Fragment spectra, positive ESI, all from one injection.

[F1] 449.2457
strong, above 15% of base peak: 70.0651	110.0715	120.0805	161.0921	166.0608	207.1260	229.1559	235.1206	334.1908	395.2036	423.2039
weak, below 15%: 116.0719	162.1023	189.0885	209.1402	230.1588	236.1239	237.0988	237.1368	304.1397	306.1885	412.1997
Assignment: Reads as magnesium adduct ion (MgC17H37N4O8+). Retention 208 s.

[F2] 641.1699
strong, above 15% of base peak: 167.0710 [C9H11O3+]	181.0508 [C9H9O4+]	209.0824 [C11H13O4+]
weak, below 15%: 72.0789	157.0965	168.0724	173.0878	177.0546	182.0554	210.0821
Assignment: Ion formula probably C28H33O17+. Retention 217 s.

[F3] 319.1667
strong, above 15% of base peak: 134.0614 [C8H8NO+]	135.0681 [C8H9NO+•]	148.0772 [C9H10NO+]	166.0874 [C9H12NO2+]	176.0714 [C10H10NO2+]	194.0822 [C10H12NO3+]
weak, below 15%: 106.0634	120.0799	130.0652 [C9H8N+]	132.0823 [C9H10N+]	136.0759 [C8H10NO+]	138.0901	149.0783	167.0919	195.0882	216.1012 [C13H14NO2+]	258.1154	259.1472	290.1261
Assignment: Ion C17H23N2O4+, likely [M+H]+ of C17H22N2O4; structure open. Retention 228 s.

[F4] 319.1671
strong, above 15% of base peak: 134.0606 [C8H8NO+]	148.0769 [C9H10NO+]	166.0871 [C9H12NO2+]	176.0697	194.0828 [C10H12NO3+]
weak, below 15%: 106.0651 [C7H8N+]	107.0697	124.0767 [C7H10NO+]	132.0838	135.0671	136.0759 [C8H10NO+]	149.0812	164.0723	167.0912	177.0772	178.0818	196.0932	231.1566	255.0707	256.0686	259.1417	283.1436
Assignment: Ion C17H23N2O4+, likely [M+H]+ of C17H22N2O4; structure open. Retention 233 s.

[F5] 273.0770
strong, above 15% of base peak: 95.0486 [C6H7O+]	107.0488 [C7H7O+]	123.0440 [C7H7O2+]	151.0391 [C8H7O3+]	153.0182 [C7H5O4+]	179.0340 [C9H7O4+ (C6H6O lost)]	199.0764 [C13H11O2+ (C2H2O3 lost)]	225.0568 [C14H9O3+ (CH4O2 lost)]	227.0714 [C14H11O3+ (CH2O2 lost)]	255.0669 [C15H11O4+ (H2O lost)]
weak, below 15%: 96.0542	121.0268	121.0634	124.0478	133.0643 [C9H9O+]	157.0654 [C11H9O+]	181.0661 [C13H9O+ (C2H4O4 lost)]	226.0612	228.0740	245.0787	256.0684	273.0763 [precursor]
Assignment: [M+H]+ of C15H12O5; best candidate, uncertain: BIDD:ER0071, O=C1c2c(O)cc(O)cc2OCC1c1ccc(O)cc1. Retention 249 s.
Chance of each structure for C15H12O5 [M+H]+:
BIDD:ER0071, O=C1c2c(O)cc(O)cc2OCC1c1ccc(O)cc1, p=0.51
6-Hydroxydihydrodaidzein, O=C1c2cc(O)c(O)cc2OCC1c1ccc(O)cc1, p=0.18
8-Hydroxydihydrodaidzein, O=C1c2ccc(O)c(O)c2OCC1c1ccc(O)cc1, p=0.05
7,8-dihydroxy-3-(4-hydroxyphenyl)-3,4-dihydrochromen-2-one, O=C1Oc2c(ccc(O)c2O)CC1c1ccc(O)cc1, p=0.04
not listed, p=0.22

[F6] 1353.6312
strong, above 15% of base peak: 109.0283 [C6H5O2+]	127.0390 [C6H7O3+]	163.0617 [C6H11O5+]	169.0503 [C8H9O4+]	187.0613 [C8H11O5+]	247.0816 [C10H15O7+]	379.1241 [C15H23O11+]	421.3471 [C30H45O+]	439.3579 [C30H47O2+]	440.3615	457.3692 [C30H49O3+]	458.3719	615.3933
weak, below 15%: 141.0193 [C6H5O4+]	145.0511 [C6H9O4+]	170.0537	241.0735	248.0863	301.0968	321.0818 [C12H17O10+]	422.3499	633.4006
Assignment: Ion C63H101O31+, likely [M+H]+ of C63H100O31; structure open. Retention 257 s.
Chance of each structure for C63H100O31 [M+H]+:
CC(=O)OCC1OC(OC2C(O)COC(OC3C(O)C(C)(C)CC4C5=CCC6C7(C)CCC(OC8OC(C(=O)O)C(O)C(O)C8OC8OC(CO)C(O)C(O)C8OC8OC(CO)C(O)C(O)C8O)C(C)(CO)C7CCC6(C)C5(C)CCC43C)C2O)C(O)C(O)C1OC(C)=O (in silico), p=0.07
CC(=O)OCC1OC(OC2C(O)COC(OC3C(O)C(C)(C)CC4C5=CCC6C7(C)CCC(OC8OC(C(=O)O)C(O)C(O)C8OC8OC(CO)C(O)C(O)C8OC8OC(CO)C(O)C(O)C8O)C(C)(CO)C7CCC6(C)C5(C)CCC43C)C2O)C(O)C(OC(C)=O)C1O (in silico), p=0.05
not listed, p=0.88

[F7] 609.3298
strong, above 15% of base peak: 180.1028 [C10H14NO2+]	303.1717 [C17H23N2O3+]
weak, below 15%: 124.0752 [C7H10NO+]	181.1052	182.0812 [C9H12NO3+]	287.1333	304.1780 [C14H26NO6+]	305.1477	317.1513	329.1506	347.1607	427.2150	428.2181	445.2274	463.2397	484.2484	485.2537	525.1765	526.1909	543.1982	544.2004	554.2510
Assignment: Ion C33H45N4O7+, likely [M+H]+ of C33H44N4O7; structure open. Retention 268 s.
Chance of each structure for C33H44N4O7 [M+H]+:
CCC1=C(C)C(Cc2[nH]c(Cc3[nH]c(CC4NC(=O)C(C)=C4CCO)c(C)c3CCC(=O)O)c(CCC(=O)O)c2C)NC1=O, p=0.30
CC=C1C(=O)NC(Cc2[nH]c(Cc3[nH]c(=CC4NC(=O)C(C)C4CC)c(=CO)c3CCC(=O)O)c(CCC(=O)O)c2C)C1C, p=0.04
CCC1C(=O)NC(Cc2[nH]c(Cc3[nH]c(C=C4NC(=O)C(C)C4CC)c(C)c3CCC(=O)O)c(CCC(=O)O)c2C)C1=CO, p=0.04
not listed, p=0.62

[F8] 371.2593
strong, above 15% of base peak: 105.0695 [C8H9+]	107.0854 [C8H11+]	119.0860 [C9H11+]	121.1007 [C9H13+]	131.0855 [C10H11+]	133.1017 [C10H13+]	145.1016 [C11H13+]	147.1177 [C11H15+]	159.1179 [C12H15+]	161.1329 [C12H17+]	171.1171 [C13H15+]	185.1319 [C14H17+]	187.1493 [C14H19+]	199.1492 [C15H19+]	201.1642 [C15H21+]	211.1485 [C16H19+]	213.1647 [C16H21+]	225.1651 [C17H21+]	231.1752 [C16H23O+]	247.1708 [C16H23O2+]	261.1865 [C17H25O2+]	355.2643
Assignment: The ion is C24H35O3+. Likely class: Steroids and steroid derivatives. Retention 278 s.

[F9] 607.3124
strong, above 15% of base peak: 148.0766 [C9H10NO+]	166.0869 [C9H12NO2+]	180.1028 [C10H14NO2+]	273.1597 [C16H21N2O2+]	291.1721 [C16H23N2O3+]
weak, below 15%: 124.0752	149.0832	167.0908	168.1011	181.1060	274.1650	287.1411 [C16H19N2O3+]	292.1740	299.1412 [C17H19N2O3+]	303.1692	304.1749	305.1512 [C16H21N2O4+]	355.2657	357.1507 [C24H21O3+]	480.2153	482.2303 [C26H32N3O6+]	527.2055
Assignment: Ion C33H43N4O7+, likely [M+H]+ of C33H42N4O7; structure open. Retention 284 s.

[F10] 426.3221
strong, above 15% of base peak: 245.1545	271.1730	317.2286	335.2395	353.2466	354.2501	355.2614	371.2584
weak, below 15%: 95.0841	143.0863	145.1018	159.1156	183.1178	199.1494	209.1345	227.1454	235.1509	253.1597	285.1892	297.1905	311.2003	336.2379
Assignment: The ion is C24H44NO5+. A better scan would help confirm this. Much of the strong signal is not assigned to this ion. Retention 290 s.

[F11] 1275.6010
strong, above 15% of base peak: 109.0282 [C6H5O2+]	169.0503 [C8H9O4+]	271.0819 [C12H15O7+]	331.1043 [C14H19O9+]	439.3577 [C30H47O2+]
weak, below 15%: 97.0284	110.0297	127.0390 [C6H7O3+]	139.0395 [C7H7O3+]	141.0189 [C6H5O4+]	159.0296	163.0602 [C6H11O5+]	170.0548	203.1798	211.0614 [C10H11O5+]	272.0882	332.1079	421.3492 [C30H45O+]	422.3530	440.3622	457.3727	458.3716
Assignment: Likely Soyasaponin Af, CC(=O)OCC1OC(OC2C(O)COC(OC3C(O)C(C)(C)CC4C5=CCC6C7(C)CCC(OC8OC(C(=O)O)C(O)C(O)C8OC8OC(CO)C(O)C(O)C8O)C(C)(CO)C7CCC6(C)C5(C)CCC43C)C2O)C(OC(C)=O)C(OC(C)=O)C1OC(C)=O or a close isomer (C61H94O28, [M+H]+). Likely class: Organooxygen compounds. Retention 303 s.
Chance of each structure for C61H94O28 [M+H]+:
Soyasaponin Af, CC(=O)OCC1OC(OC2C(O)COC(OC3C(O)C(C)(C)CC4C5=CCC6C7(C)CCC(OC8OC(C(=O)O)C(O)C(O)C8OC8OC(CO)C(O)C(O)C8O)C(C)(CO)C7CCC6(C)C5(C)CCC43C)C2O)C(OC(C)=O)C(OC(C)=O)C1OC(C)=O, p=0.78
not listed, p=0.22

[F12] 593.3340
strong, above 15% of base peak: 180.1030 [C10H14NO2+]	303.1712 [C17H23N2O3+]
weak, below 15%: 124.0756 [C7H10NO+]	164.0694	181.1070	304.1736	343.1671 [C19H23N2O4+]	344.1757 [C22H22N3O+]	345.1763	468.2529	469.2475	591.3807
Assignment: [M+H]+ of C33H44N4O6; best candidate, uncertain: Urobilinogen, CCC1=C(C)C(Cc2[nH]c(Cc3[nH]c(CC4NC(=O)C(C)=C4CC)c(C)c3CCC(=O)O)c(CCC(=O)O)c2C)NC1=O. Likely class: Tetrapyrroles and derivatives. Retention 317 s.
Chance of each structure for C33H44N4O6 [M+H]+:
Urobilinogen, CCC1=C(C)C(Cc2[nH]c(Cc3[nH]c(CC4NC(=O)C(C)=C4CC)c(C)c3CCC(=O)O)c(CCC(=O)O)c2C)NC1=O, p=0.69
CCC1=C(C)C(Cc2[nH]c(Cc3[nH]c(CC4NC(=O)C(CC)=C4C)c(C)c3CCC(=O)O)c(CCC(=O)O)c2C)NC1=O, p=0.06
not listed, p=0.25

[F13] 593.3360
strong, above 15% of base peak: 180.1029 [C10H14NO2+]	303.1709 [C17H23N2O3+]	304.1761
weak, below 15%: 124.0762 [C7H10NO+]	181.1069	343.1658 [C19H23N2O4+]	344.1745	449.2694	468.2517	469.2491
Assignment: [M+H]+ of C33H44N4O6; best candidate, uncertain: Urobilinogen, CCC1=C(C)C(Cc2[nH]c(Cc3[nH]c(CC4NC(=O)C(C)=C4CC)c(C)c3CCC(=O)O)c(CCC(=O)O)c2C)NC1=O. Likely class: Tetrapyrroles and derivatives. Retention 318 s.
Chance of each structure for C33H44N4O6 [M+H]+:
Urobilinogen, CCC1=C(C)C(Cc2[nH]c(Cc3[nH]c(CC4NC(=O)C(C)=C4CC)c(C)c3CCC(=O)O)c(CCC(=O)O)c2C)NC1=O, p=0.65
CCC1=C(C)C(Cc2[nH]c(Cc3[nH]c(CC4NC(=O)C(CC)=C4C)c(C)c3CCC(=O)O)c(CCC(=O)O)c2C)NC1=O, p=0.06
not listed, p=0.29

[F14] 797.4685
strong, above 15% of base peak: 141.0188 [C6H5O4+]	163.0606 [C6H11O5+]	203.1809 [C15H23+]	423.3630 [C30H47O+]	424.3672	441.3734 [C30H49O2+]	442.3770
weak, below 15%: 145.0504 [C6H9O4+]	159.0294 [C6H7O5+]	177.0401 [C6H9O6+]	177.1665	189.1643 [C14H21+]	191.1809 [C14H23+]	207.1761 [C14H23O+]	217.1951 [C16H25+]	219.1751 [C15H23O+]	221.1904 [C15H25O+]	229.1970 [C17H25+]	233.1910 [C16H25O+]	247.2065 [C17H27O+]	405.3529 [C30H45+]	599.3952 [C36H55O7+]
Assignment: [M+H]+ of C42H68O14; a weak lead is Soyasaponin III, CC1(C)CC(O)C2(C)CCC3(C)C(=CCC4C5(C)CCC(OC6OC(C(=O)O)C(O)C(O)C6OC6OC(CO)C(O)C(O)C6O)C(C)(CO)C5CCC43C)C2C1 or something close to it. Likely class: Prenol lipids. Retention 321 s.
Chance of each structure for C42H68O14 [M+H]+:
Soyasaponin III, CC1(C)CC(O)C2(C)CCC3(C)C(=CCC4C5(C)CCC(OC6OC(C(=O)O)C(O)C(O)C6OC6OC(CO)C(O)C(O)C6O)C(C)(CO)C5CCC43C)C2C1, p=0.69
CC1(C)CC2C3=CCC4C5(C)CCC(OC6OC(C(=O)O)C(O)C(O)C6OC6OC(CO)C(O)C(O)C6O)C(C)(CO)C5CCC4(C)C3(C)CCC2(C)CC1O, p=0.07
not listed, p=0.24

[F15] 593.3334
strong, above 15% of base peak: 180.1033 [C10H14NO2+]	303.1720 [C17H23N2O3+]
weak, below 15%: 124.0772 [C7H10NO+]	181.1067	304.1750	305.1747	343.1660 [C19H23N2O4+]	344.1725	345.1810	468.2490 [C26H34N3O5+]	469.2547
Assignment: [M+H]+ of C33H44N4O6; best candidate, uncertain: Urobilinogen, CCC1=C(C)C(Cc2[nH]c(Cc3[nH]c(CC4NC(=O)C(C)=C4CC)c(C)c3CCC(=O)O)c(CCC(=O)O)c2C)NC1=O. Likely class: Tetrapyrroles and derivatives. Retention 322 s.
Chance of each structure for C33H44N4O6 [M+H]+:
Urobilinogen, CCC1=C(C)C(Cc2[nH]c(Cc3[nH]c(CC4NC(=O)C(C)=C4CC)c(C)c3CCC(=O)O)c(CCC(=O)O)c2C)NC1=O, p=0.65
CCC1=C(C)C(Cc2[nH]c(Cc3[nH]c(CC4NC(=O)C(CC)=C4C)c(C)c3CCC(=O)O)c(CCC(=O)O)c2C)NC1=O, p=0.06
not listed, p=0.29

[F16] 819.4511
strong, above 15% of base peak: 361.0724 [C21H13O6+]	819.4483 [precursor]
weak, below 15%: 177.1656 [C13H21+]	299.0721 [C20H11O3+]	413.2368 [C18H37O10+]	413.2712 [C26H37O4+]	431.2776	465.2512 [C25H37O8+]	466.2588 [C25H38O8+•]
Assignment: [M+Na]+ of C42H68O14; a weak lead is Soyasaponin III, CC1(C)CC(O)C2(C)CCC3(C)C(=CCC4C5(C)CCC(OC6OC(C(=O)O)C(O)C(O)C6OC6OC(CO)C(O)C(O)C6O)C(C)(CO)C5CCC43C)C2C1 or something close to it. Likely class: Prenol lipids. A better scan would help confirm this. Retention 325 s.
Chance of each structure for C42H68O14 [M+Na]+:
Soyasaponin III, CC1(C)CC(O)C2(C)CCC3(C)C(=CCC4C5(C)CCC(OC6OC(C(=O)O)C(O)C(O)C6OC6OC(CO)C(O)C(O)C6O)C(C)(CO)C5CCC43C)C2C1, p=0.53
CC1(C)CC2C3=CCC4C5(C)CCC(OC6OC(C(=O)O)C(O)C(O)C6OC6OC(CO)C(O)C(O)C6O)C(C)(CO)C5CCC4(C)C3(C)CCC2(C)CC1O, p=0.07
CC1(C)CCC2(C(=O)O)CCC3(C)C(CCC4C5(C)CCCC(C)(OC6OC(C(=O)O)C(O)C(O)C6OC6OC(CO)C(O)C(O)C6O)C5CCC43C)C2(C)C1, p=0.04
not listed, p=0.36

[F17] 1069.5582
strong, above 15% of base peak: 145.0502 [C6H9O4+]	217.1987	405.3508 [C30H45+]	423.3647 [C30H47O+]	424.3667
weak, below 15%: 127.0371	141.0168	177.1653 [C13H21+]	201.1658 [C15H21+]	203.1806 [C15H23+]	229.1979	311.2677	365.3146	406.3628	425.3777 [C30H49O+]	441.3730 [C30H49O2+]	567.4123	599.3965 [C36H55O7+]	674.4329	676.4387	823.5401	840.4890
Assignment: [M+H]+ of C54H84O21; a weak lead is Soyasaponin bg, CC1=C(O)C(=O)CC(OC2CC(C)(C)CC3C4=CCC5C6(C)CCC(OC7OC(C(=O)O)C(O)C(O)C7OC7OC(CO)C(O)C(O)C7OC7OC(C)C(O)C(O)C7O)C(C)(CO)C6CCC5(C)C4(C)CCC23C)O1 or something close to it. Retention 337 s.
Chance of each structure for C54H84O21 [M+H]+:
Soyasaponin bg, CC1=C(O)C(=O)CC(OC2CC(C)(C)CC3C4=CCC5C6(C)CCC(OC7OC(C(=O)O)C(O)C(O)C7OC7OC(CO)C(O)C(O)C7OC7OC(C)C(O)C(O)C7O)C(C)(CO)C6CCC5(C)C4(C)CCC23C)O1, p=0.69
not listed, p=0.31

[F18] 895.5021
strong, above 15% of base peak: 109.0285 [C6H5O2+]	127.0395 [C6H7O3+]	169.0515	211.0630	229.0721 [C10H13O6+]	289.0934 [C12H17O8+]	439.3610 [C30H47O2+]	457.3675 [C30H49O3+]
weak, below 15%: 103.0371	139.0416	151.0399 [C8H7O3+]	163.1500	170.0529	187.0634	189.1647 [C14H21+]	215.1813 [C16H23+]	219.1752 [C15H23O+]	230.0734	290.0951	421.3466 [C30H45O+]	440.3584	458.3636
Assignment: The ion is C47H75O16+. Likely class: Prenol lipids. Retention 372 s.

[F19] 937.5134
strong, above 15% of base peak: 109.0288 [C6H5O2+]	169.0507 [C8H9O4+]	331.1032 [C14H19O9+]
weak, below 15%: 127.0387 [C6H7O3+]	170.0528	211.0585	271.0824 [C12H15O7+]	272.0824	332.1084	439.3611 [C30H47O2+]	440.3569	457.3691 [C30H49O3+]	808.9496
Assignment: Ion C49H77O17+, likely [M+H]+ of C49H76O17; structure open. Likely class: Prenol lipids. Retention 394 s.

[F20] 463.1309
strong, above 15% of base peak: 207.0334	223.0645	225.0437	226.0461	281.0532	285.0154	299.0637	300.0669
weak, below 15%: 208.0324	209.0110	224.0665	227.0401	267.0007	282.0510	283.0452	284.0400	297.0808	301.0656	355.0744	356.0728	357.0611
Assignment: No formula scored well. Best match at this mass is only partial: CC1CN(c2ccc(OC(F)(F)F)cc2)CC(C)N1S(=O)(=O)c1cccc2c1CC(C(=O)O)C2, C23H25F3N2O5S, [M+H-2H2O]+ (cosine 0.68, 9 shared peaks). Retention 465 s.

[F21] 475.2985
strong, above 15% of base peak: 251.0489	307.1103 [C16H20O4P+]	308.1154	363.1729 [C20H28O4P+]	364.1793 [C20H29O4P+•]
weak, below 15%: 147.1146	252.0522	365.1857	419.2336 [C24H36O4P+ (C4H8 lost)]
Assignment: Ion C28H44O4P+, likely [M+H]+ of C28H43O4P; structure open. Retention 492 s.
Chance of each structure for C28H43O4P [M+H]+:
bis(2,4-ditert-butylphenyl) hydrogen phosphate, CC(C)(C)c1ccc(OP(=O)(O)Oc2ccc(C(C)(C)C)cc2C(C)(C)C)c(C(C)(C)C)c1, p=0.30
bis(2,6-ditert-butylphenyl) hydrogen phosphate, CC(C)(C)c1cccc(C(C)(C)C)c1OP(=O)(O)Oc1c(C(C)(C)C)cccc1C(C)(C)C, p=0.07
CC(C)(C)CC(C)(C)c1ccc(OP(=O)(O)Oc2ccc(C(C)(C)CC(C)(C)C)cc2)cc1, p=0.04
bis(3,5-ditert-butylphenyl) hydrogen phosphate, CC(C)(C)c1cc(OP(=O)(O)Oc2cc(C(C)(C)C)cc(C(C)(C)C)c2)cc(C(C)(C)C)c1, p=0.03
not listed, p=0.56

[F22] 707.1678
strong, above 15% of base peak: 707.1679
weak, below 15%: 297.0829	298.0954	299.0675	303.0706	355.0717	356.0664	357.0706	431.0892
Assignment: Likely siloxane background ion. Retention 565 s.

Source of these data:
Organism or sample type: Acinonyx jubatus
Instrument: maXis
Project: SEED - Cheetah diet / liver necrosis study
